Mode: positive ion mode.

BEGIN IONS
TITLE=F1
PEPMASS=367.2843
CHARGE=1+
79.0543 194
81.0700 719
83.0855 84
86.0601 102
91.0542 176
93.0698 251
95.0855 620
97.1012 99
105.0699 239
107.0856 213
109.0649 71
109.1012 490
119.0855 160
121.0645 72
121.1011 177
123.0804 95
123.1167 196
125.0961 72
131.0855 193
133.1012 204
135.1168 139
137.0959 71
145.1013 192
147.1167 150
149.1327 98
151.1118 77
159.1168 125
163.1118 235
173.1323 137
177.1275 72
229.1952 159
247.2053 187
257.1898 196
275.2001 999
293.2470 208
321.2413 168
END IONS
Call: Likely formula C22H38O4 ([M+H]+, ion C22H39O4+). Estimated probability 0.73. Retention 13.3 min.
Assigned peaks: 321.2413 C20H33O3+; 293.2470 C19H33O2+; 247.2053 C17H27O+; 177.1275 C12H17O+; 173.1323 C13H17+; 163.1118 C11H15O+; 159.1168 C12H15+; 151.1118 C10H15O+; 149.1327 C11H17+; 147.1167 C11H15+; 145.1013 C11H13+; 137.0959 C9H13O+; 135.1168 C10H15+; 133.1012 C10H13+; 131.0855 C10H11+; 125.0961 C8H13O+; 123.1167 C9H15+; 123.0804 C8H11O+; 121.1011 C9H13+; 121.0645 C8H9O+; 119.0855 C9H11+; 109.1012 C8H13+; 109.0649 C7H9O+; 107.0856 C8H11+; 105.0699 C8H9+; 97.1012 C7H13+; 95.0855 C7H11+; 93.0698 C7H9+; 91.0542 C7H7+; 83.0855 C6H11+; 81.0700 C6H9+; 79.0543 C6H7+

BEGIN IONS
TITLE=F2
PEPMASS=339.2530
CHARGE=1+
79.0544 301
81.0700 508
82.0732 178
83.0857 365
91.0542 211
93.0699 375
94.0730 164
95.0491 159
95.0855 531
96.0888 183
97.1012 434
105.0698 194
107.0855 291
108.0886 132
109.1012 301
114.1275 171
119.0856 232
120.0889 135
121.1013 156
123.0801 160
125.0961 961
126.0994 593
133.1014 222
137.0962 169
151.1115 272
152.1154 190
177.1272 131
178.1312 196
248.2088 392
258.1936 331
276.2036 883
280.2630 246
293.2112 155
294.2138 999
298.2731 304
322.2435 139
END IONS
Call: Likely formula C20H34O4 ([M+H]+, ion C20H35O4+). Estimated probability 0.83. Retention 13.3 min.
Assigned peaks: 293.2112 C18H29O3+; 177.1272 C12H17O+; 151.1115 C10H15O+; 137.0962 C9H13O+; 133.1014 C10H13+; 125.0961 C8H13O+; 123.0801 C8H11O+; 121.1013 C9H13+; 119.0856 C9H11+; 109.1012 C8H13+; 107.0855 C8H11+; 105.0698 C8H9+; 97.1012 C7H13+; 95.0855 C7H11+; 95.0491 C6H7O+; 93.0699 C7H9+; 91.0542 C7H7+; 83.0857 C6H11+; 81.0700 C6H9+; 79.0544 C6H7+

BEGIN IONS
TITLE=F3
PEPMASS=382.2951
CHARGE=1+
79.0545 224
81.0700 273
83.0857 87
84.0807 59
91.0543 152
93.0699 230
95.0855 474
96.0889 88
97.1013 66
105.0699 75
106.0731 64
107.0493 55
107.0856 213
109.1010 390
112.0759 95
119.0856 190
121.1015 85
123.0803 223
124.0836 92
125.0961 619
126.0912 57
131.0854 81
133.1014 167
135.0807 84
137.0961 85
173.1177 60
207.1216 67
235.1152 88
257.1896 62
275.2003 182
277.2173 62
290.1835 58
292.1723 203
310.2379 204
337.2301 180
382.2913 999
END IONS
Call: Fragments with one fitting formula: 173.1177 C9H17O3+, 137.0961 C9H13O+, 135.0807 C9H11O+, 133.1014 C10H13+, 131.0854 C10H11+, 125.0961 C8H13O+, 121.1015 C9H13+, 119.0856 C9H11+, 112.0759 C6H10NO+, 109.1010 C8H13+, 107.0856 C8H11+, 107.0493 C7H7O+, 105.0699 C8H9+, 97.1013 C7H13+, 95.0855 C7H11+, 93.0699 C7H9+, 91.0543 C7H7+, 84.0807 C5H10N+, 83.0857 C6H11+, 81.0700 C6H9+, 79.0545 C6H7+. Candidate ion formulas, none certain: C22H40NO4+ (76% of fragment height). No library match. Retention 13.3 min.

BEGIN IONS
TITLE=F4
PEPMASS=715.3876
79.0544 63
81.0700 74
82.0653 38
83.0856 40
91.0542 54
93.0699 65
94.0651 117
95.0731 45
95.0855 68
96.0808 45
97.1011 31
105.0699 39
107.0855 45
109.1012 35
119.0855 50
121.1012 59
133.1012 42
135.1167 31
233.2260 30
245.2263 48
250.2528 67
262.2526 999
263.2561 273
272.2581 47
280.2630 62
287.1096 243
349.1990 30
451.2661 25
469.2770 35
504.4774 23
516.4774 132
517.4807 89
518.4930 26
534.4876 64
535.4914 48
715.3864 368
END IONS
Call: Best ion formula, uncertain: C34H60NaO14+. Some main peaks are unassigned, so the spectrum may be mixed. Retention 13.4 min.

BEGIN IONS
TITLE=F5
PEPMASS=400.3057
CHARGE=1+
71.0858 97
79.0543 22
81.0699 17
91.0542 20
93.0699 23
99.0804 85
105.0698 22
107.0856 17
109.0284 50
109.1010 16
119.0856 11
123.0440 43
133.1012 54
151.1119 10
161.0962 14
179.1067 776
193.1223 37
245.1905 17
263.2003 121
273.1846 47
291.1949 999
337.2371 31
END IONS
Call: The ion is C22H42NO5+. This ion alone may not settle the call. Some main peaks are unassigned, so the spectrum may be mixed. Retention 13.4 min.

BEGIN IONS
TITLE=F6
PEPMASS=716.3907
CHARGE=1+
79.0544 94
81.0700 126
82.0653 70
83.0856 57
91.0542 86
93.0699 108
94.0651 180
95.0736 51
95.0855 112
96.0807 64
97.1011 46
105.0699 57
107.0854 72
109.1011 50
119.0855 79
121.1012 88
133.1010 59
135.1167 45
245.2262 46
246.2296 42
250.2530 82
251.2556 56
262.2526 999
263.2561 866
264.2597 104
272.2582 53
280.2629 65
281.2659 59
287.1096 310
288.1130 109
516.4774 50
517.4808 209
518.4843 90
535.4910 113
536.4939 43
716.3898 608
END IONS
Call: Best ion formula, uncertain: C34H60NaO14+. The selected precursor is its M+1 isotope peak. Retention 13.4 min.

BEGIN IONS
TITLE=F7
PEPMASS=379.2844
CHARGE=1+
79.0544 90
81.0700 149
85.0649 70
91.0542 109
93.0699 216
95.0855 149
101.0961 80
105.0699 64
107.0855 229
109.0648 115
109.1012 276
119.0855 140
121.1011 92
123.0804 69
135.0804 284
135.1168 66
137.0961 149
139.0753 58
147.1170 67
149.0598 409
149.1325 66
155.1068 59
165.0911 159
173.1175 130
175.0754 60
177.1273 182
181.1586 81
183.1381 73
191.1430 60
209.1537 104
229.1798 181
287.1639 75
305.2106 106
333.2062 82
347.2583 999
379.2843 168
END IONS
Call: The ion is C23H39O4+. A better scan would help confirm this. Estimated probability 0.97. Retention 13.4 min.
Assigned peaks: 379.2843 precursor; 347.2583 C22H35O3+; 305.2106 C19H29O3+; 229.1798 C13H25O3+; 209.1537 C13H21O2+; 191.1430 C13H19O+; 183.1381 C11H19O2+; 181.1586 C12H21O+; 177.1273 C12H17O+; 175.0754 C11H11O2+; 173.1175 C9H17O3+; 165.0911 C10H13O2+; 155.1068 C9H15O2+; 149.1325 C11H17+; 149.0598 C9H9O2+; 147.1170 C11H15+; 139.0753 C8H11O2+; 137.0961 C9H13O+; 135.1168 C10H15+; 135.0804 C9H11O+; 123.0804 C8H11O+; 121.1011 C9H13+; 119.0855 C9H11+; 109.1012 C8H13+; 109.0648 C7H9O+; 107.0855 C8H11+; 105.0699 C8H9+; 101.0961 C6H13O+; 95.0855 C7H11+; 93.0699 C7H9+; 91.0542 C7H7+; 85.0649 C5H9O+; 81.0700 C6H9+; 79.0544 C6H7+

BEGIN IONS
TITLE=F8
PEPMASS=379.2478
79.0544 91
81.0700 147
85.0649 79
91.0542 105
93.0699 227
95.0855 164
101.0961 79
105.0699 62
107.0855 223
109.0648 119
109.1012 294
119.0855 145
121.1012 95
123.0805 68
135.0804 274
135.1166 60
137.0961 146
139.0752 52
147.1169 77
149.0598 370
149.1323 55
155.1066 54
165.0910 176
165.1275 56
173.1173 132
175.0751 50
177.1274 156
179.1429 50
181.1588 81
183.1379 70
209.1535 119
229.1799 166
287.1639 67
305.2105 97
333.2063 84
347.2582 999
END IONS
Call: Likely formula C22H34O5 ([M+H]+, ion C22H35O5+). Estimated probability 0.71. Retention 13.4 min.
Assigned peaks: 333.2063 C20H29O4+; 305.2105 C19H29O3+; 229.1799 C13H25O3+; 209.1535 C13H21O2+; 183.1379 C11H19O2+; 181.1588 C12H21O+; 179.1429 C12H19O+; 177.1274 C12H17O+; 175.0751 C11H11O2+; 173.1173 C9H17O3+; 165.1275 C11H17O+; 165.0910 C10H13O2+; 155.1066 C9H15O2+; 149.1323 C11H17+; 149.0598 C9H9O2+; 147.1169 C11H15+; 139.0752 C8H11O2+; 137.0961 C9H13O+; 135.1166 C10H15+; 135.0804 C9H11O+; 123.0805 C8H11O+; 121.1012 C9H13+; 119.0855 C9H11+; 109.1012 C8H13+; 109.0648 C7H9O+; 107.0855 C8H11+; 105.0699 C8H9+; 101.0961 C6H13O+; 95.0855 C7H11+; 93.0699 C7H9+; 91.0542 C7H7+; 85.0649 C5H9O+; 81.0700 C6H9+; 79.0544 C6H7+

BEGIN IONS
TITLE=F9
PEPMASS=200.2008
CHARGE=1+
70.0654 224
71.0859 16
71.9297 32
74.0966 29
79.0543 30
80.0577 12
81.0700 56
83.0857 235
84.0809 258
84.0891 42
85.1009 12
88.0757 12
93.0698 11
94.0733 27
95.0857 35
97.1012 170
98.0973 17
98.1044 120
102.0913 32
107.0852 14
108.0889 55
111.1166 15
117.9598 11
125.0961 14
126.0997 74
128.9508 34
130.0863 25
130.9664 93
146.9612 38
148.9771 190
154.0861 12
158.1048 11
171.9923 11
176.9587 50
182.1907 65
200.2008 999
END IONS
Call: Likely formula C12H25NO ([M+H]+, ion C12H26NO+). Estimated probability 0.86. Retention 13.5 min.
Assigned peaks: 200.2008 precursor; 182.1907 C12H24N+; 111.1166 C8H15+; 107.0852 C8H11+; 102.0913 C5H12NO+; 98.0973 C6H12N+; 97.1012 C7H13+; 95.0857 C7H11+; 93.0698 C7H9+; 88.0757 C4H10NO+; 85.1009 C6H13+; 84.0809 C5H10N+; 83.0857 C6H11+; 81.0700 C6H9+; 79.0543 C6H7+; 74.0966 C4H12N+; 71.0859 C5H11+; 70.0654 C4H8N+

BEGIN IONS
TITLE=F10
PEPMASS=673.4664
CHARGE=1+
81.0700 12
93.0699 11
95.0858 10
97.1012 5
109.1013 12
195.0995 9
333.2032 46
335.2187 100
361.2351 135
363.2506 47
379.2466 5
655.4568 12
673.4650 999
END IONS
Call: Best ion formula, uncertain: C40H65O8+. This ion alone may not settle the call. Retention 13.5 min.

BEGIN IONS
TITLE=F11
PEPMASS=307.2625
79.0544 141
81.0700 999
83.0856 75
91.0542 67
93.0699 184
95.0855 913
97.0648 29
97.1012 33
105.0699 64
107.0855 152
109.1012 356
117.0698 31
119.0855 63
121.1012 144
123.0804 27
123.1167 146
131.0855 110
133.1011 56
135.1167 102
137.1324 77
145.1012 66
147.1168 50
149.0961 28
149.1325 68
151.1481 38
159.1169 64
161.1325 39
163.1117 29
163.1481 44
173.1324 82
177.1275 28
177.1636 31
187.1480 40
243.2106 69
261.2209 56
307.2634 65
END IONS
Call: Likely formula C20H34O2 ([M+H]+, ion C20H35O2+). Class: Fatty Acyls. Estimated probability 0.97. Retention 13.5 min.
Assigned peaks: 307.2634 precursor; 261.2209 C18H29O+; 243.2106 C18H27+; 163.1481 C12H19+; 159.1169 C12H15+; 149.1325 C11H17+; 147.1168 C11H15+; 145.1012 C11H13+; 137.1324 C10H17+; 135.1167 C10H15+; 133.1011 C10H13+; 131.0855 C10H11+; 123.1167 C9H15+; 121.1012 C9H13+; 119.0855 C9H11+; 109.1012 C8H13+; 107.0855 C8H11+; 105.0699 C8H9+; 95.0855 C7H11+; 93.0699 C7H9+; 91.0542 C7H7+; 83.0856 C6H11+; 81.0700 C6H9+; 79.0544 C6H7+

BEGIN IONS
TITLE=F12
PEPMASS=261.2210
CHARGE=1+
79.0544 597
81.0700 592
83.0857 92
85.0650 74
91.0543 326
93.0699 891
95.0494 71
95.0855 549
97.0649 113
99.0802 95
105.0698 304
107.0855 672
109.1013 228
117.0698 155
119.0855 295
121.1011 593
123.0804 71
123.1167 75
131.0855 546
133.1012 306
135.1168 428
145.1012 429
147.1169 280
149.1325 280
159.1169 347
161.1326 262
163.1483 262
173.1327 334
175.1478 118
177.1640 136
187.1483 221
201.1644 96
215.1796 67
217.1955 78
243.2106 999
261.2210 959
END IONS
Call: Tentatively the lipid FA 18:3 (C18H30O2, [M+H-H2O]+). Estimated probability 0.54. Retention 13.6 min.
Assigned peaks: 261.2210 precursor; 243.2106 C18H27+; 217.1955 C16H25+; 215.1796 C16H23+; 201.1644 C15H21+; 187.1483 C14H19+; 177.1640 C13H21+; 175.1478 C13H19+; 173.1327 C13H17+; 163.1483 C12H19+; 161.1326 C12H17+; 159.1169 C12H15+; 149.1325 C11H17+; 147.1169 C11H15+; 145.1012 C11H13+; 135.1168 C10H15+; 133.1012 C10H13+; 131.0855 C10H11+; 123.1167 C9H15+; 123.0804 C8H11O+; 121.1011 C9H13+; 119.0855 C9H11+; 117.0698 C9H9+; 109.1013 C8H13+; 107.0855 C8H11+; 105.0698 C8H9+; 99.0802 C6H11O+; 97.0649 C6H9O+; 95.0855 C7H11+; 95.0494 C6H7O+; 93.0699 C7H9+; 91.0543 C7H7+; 85.0650 C5H9O+; 83.0857 C6H11+; 81.0700 C6H9+; 79.0544 C6H7+

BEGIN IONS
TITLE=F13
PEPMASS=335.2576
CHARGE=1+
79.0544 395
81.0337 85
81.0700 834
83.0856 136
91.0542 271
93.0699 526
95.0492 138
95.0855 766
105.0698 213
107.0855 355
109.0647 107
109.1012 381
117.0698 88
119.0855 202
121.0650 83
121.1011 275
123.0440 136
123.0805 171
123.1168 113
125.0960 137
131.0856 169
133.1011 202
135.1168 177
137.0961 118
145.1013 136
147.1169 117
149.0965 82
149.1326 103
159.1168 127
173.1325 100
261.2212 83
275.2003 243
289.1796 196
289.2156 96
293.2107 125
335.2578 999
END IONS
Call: Tentatively the lipid MG 18:3 (C21H36O4, [M+H-H2O]+). Estimated probability 0.67. Retention 13.6 min.
Assigned peaks: 335.2578 precursor; 293.2107 C18H29O3+; 289.2156 C19H29O2+; 275.2003 C18H27O2+; 261.2212 C18H29O+; 173.1325 C13H17+; 159.1168 C12H15+; 149.1326 C11H17+; 149.0965 C10H13O+; 147.1169 C11H15+; 145.1013 C11H13+; 137.0961 C9H13O+; 135.1168 C10H15+; 133.1011 C10H13+; 131.0856 C10H11+; 125.0960 C8H13O+; 123.1168 C9H15+; 123.0805 C8H11O+; 123.0440 C7H7O2+; 121.1011 C9H13+; 121.0650 C8H9O+; 119.0855 C9H11+; 117.0698 C9H9+; 109.1012 C8H13+; 109.0647 C7H9O+; 107.0855 C8H11+; 105.0698 C8H9+; 95.0855 C7H11+; 95.0492 C6H7O+; 93.0699 C7H9+; 91.0542 C7H7+; 83.0856 C6H11+; 81.0700 C6H9+; 81.0337 C5H5O+; 79.0544 C6H7+

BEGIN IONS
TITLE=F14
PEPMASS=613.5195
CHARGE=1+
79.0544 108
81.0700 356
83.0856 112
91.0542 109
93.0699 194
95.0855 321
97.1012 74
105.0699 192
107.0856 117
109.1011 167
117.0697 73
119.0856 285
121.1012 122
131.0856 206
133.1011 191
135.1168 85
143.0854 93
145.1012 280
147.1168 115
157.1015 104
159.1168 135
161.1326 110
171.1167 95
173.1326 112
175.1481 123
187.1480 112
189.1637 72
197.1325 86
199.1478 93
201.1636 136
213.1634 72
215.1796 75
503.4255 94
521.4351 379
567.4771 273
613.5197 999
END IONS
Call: Best ion formula, uncertain: C40H69O4+. This ion alone may not settle the call. Estimated probability 0.65. Retention 13.6 min.
Assigned peaks: 613.5197 precursor; 567.4771 C38H63O3+; 215.1796 C16H23+; 213.1634 C16H21+; 201.1636 C15H21+; 199.1478 C15H19+; 197.1325 C15H17+; 189.1637 C14H21+; 187.1480 C14H19+; 175.1481 C13H19+; 173.1326 C13H17+; 171.1167 C13H15+; 161.1326 C12H17+; 159.1168 C12H15+; 157.1015 C12H13+; 147.1168 C11H15+; 145.1012 C11H13+; 143.0854 C11H11+; 135.1168 C10H15+; 133.1011 C10H13+; 131.0856 C10H11+; 121.1012 C9H13+; 119.0856 C9H11+; 117.0697 C9H9+; 109.1011 C8H13+; 107.0856 C8H11+; 105.0699 C8H9+; 97.1012 C7H13+; 95.0855 C7H11+; 93.0699 C7H9+; 91.0542 C7H7+; 83.0856 C6H11+; 81.0700 C6H9+; 79.0544 C6H7+

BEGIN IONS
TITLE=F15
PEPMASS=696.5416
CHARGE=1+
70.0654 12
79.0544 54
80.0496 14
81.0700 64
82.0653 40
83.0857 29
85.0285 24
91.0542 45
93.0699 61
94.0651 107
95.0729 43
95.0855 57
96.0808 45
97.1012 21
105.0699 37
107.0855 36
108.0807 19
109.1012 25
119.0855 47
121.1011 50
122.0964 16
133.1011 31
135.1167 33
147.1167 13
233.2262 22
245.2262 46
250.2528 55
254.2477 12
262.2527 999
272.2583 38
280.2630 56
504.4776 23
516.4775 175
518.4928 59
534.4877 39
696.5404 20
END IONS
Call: Tentatively the lipid HexCer 34:3;O2 (C40H73NO8, [M+H]+). Estimated probability 0.56. Retention 13.6 min.
Assigned peaks: 696.5404 precursor; 518.4928 C34H64NO2+; 516.4775 C34H62NO2+; 280.2630 C18H34NO+; 262.2527 C18H32N+; 250.2528 C17H32N+; 245.2262 C18H29+; 121.1011 C9H13+; 119.0855 C9H11+; 96.0808 C6H10N+; 95.0855 C7H11+; 94.0651 C6H8N+; 93.0699 C7H9+; 91.0542 C7H7+; 81.0700 C6H9+; 79.0544 C6H7+

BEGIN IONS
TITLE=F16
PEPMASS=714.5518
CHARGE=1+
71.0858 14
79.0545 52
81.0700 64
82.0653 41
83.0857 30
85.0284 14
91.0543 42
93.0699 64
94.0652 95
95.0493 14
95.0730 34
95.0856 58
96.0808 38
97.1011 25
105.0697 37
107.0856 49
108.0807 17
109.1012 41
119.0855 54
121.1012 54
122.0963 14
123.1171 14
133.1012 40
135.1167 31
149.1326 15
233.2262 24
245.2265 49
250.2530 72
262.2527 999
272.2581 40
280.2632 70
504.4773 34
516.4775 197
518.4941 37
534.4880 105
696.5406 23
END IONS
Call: Tentatively the lipid HexCer 34:2;O3 (C40H75NO9, [M+H]+). Estimated probability 0.62. Retention 13.6 min.
Assigned peaks: 534.4880 C34H64NO3+; 516.4775 C34H62NO2+; 280.2632 C18H34NO+; 272.2581 C16H34NO2+; 262.2527 C18H32N+; 250.2530 C17H32N+; 245.2265 C18H29+; 121.1012 C9H13+; 119.0855 C9H11+; 109.1012 C8H13+; 107.0856 C8H11+; 95.0856 C7H11+; 94.0652 C6H8N+; 93.0699 C7H9+; 91.0543 C7H7+; 82.0653 C5H8N+; 81.0700 C6H9+; 79.0545 C6H7+

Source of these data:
Organism: Solanum lycopersicum
Instrument: Q Exactive
Study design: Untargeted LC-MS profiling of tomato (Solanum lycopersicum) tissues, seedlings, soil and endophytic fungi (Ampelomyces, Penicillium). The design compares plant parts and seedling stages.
Sample metadata: time: 24h; method: Scherzo column, positive ESI, Q Exactive; material: Seedling; extract: methanol-water (1:1)
Data set: Tomato Endophyte Positive Mode
Repository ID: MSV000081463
